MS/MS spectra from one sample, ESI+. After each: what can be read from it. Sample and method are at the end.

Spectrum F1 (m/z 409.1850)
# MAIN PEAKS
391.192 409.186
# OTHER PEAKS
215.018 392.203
Best ion formula, uncertain: C19H30NaO8+. A better scan would help confirm this. Retention 2.7 min.

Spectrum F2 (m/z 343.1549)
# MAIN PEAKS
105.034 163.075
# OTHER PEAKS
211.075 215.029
[M+H]+ of C20H22O5; best candidate, uncertain: Di(propylene glycol) dibenzoate, CC(COCC(C)OC(=O)c1ccccc1)OC(=O)c1ccccc1. Class: Benzene and substituted derivatives. Retention 2.8 min.
Assigned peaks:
- 105.034 = C7H5O+
- 163.075 = C10H11O2+
- 211.075 = C14H11O2+
Possible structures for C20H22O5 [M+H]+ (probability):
- Di(propylene glycol) dibenzoate, CC(COCC(C)OC(=O)c1ccccc1)OC(=O)c1ccccc1 58%
- 3-(3-benzoyloxypropoxy)propyl benzoate, O=C(OCCCOCCCOC(=O)c1ccccc1)c1ccccc1 17%
- 2-(2-benzoyloxypropoxy)propyl benzoate, CC(COC(=O)c1ccccc1)OCC(C)OC(=O)c1ccccc1 11%
- 3-(2-benzoyloxypropoxy)propyl benzoate, CC(COCCCOC(=O)c1ccccc1)OC(=O)c1ccccc1 8%
- something else 6%

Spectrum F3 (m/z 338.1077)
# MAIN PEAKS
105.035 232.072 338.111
[M+Na]+ of C18H18O5, probably Diethylene glycol dibenzoate, O=C(OCCOCCOC(=O)c1ccccc1)c1ccccc1. What was isolated is the M+1 isotope of that ion. Retention 3.2 min.

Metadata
Sample origin: Homo sapiens
Instrument: maXis
Preparation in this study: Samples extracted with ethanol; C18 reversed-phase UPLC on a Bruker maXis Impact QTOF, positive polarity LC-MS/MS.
Method: C18 RP-UPLC maXis Impact positive mode
Material: skin swab
Clinical group: healthy late preterm infant
